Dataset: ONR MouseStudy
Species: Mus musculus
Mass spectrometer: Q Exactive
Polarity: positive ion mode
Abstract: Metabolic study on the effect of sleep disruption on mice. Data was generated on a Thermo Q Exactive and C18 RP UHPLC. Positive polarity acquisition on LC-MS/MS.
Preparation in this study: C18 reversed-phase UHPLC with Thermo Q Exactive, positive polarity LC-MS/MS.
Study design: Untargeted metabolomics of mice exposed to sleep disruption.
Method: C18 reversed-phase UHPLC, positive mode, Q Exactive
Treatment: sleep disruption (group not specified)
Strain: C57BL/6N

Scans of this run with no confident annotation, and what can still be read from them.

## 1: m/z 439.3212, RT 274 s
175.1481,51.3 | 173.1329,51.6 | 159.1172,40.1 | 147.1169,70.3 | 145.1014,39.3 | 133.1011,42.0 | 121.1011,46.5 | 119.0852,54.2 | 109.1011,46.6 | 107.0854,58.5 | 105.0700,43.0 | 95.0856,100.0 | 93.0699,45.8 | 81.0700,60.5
Ion formula probably C29H43O3+. Confidence 0.53.
Peak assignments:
  81.0700 = C6H9+
  93.0699 = C7H9+
  95.0856 = C7H11+
  105.0700 = C8H9+
  107.0854 = C8H11+
  109.1011 = C8H13+
  119.0852 = C9H11+
  121.1011 = C9H13+
  133.1011 = C10H13+
  145.1014 = C11H13+
  147.1169 = C11H15+
  159.1172 = C12H15+
  173.1329 = C13H17+
  175.1481 = C13H19+

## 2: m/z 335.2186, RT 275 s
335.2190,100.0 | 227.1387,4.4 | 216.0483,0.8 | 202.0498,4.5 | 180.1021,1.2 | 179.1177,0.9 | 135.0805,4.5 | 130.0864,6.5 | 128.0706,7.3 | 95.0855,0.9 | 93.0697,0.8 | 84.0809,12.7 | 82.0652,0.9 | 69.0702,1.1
Small ions: 130.0864 C6H12NO2+, 95.0855 C7H11+, 93.0697 C7H9+, 84.0809 C5H10N+, 82.0652 C5H8N+, 69.0702 C5H9+. Possible markers: 84.0809 (lysine or pipecolate immonium).

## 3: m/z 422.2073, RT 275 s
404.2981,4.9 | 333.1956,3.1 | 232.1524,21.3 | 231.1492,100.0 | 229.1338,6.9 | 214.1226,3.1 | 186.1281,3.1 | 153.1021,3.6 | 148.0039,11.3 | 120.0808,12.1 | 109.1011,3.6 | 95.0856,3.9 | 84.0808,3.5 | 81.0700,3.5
Ion formula probably C24H28N3O4+. Confidence 0.66.
Peak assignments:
  120.0808 = C8H10N+
  229.1338 = C14H17N2O+ loss of C10H11NO3
  231.1492 = C14H19N2O+ loss of C10H9NO3
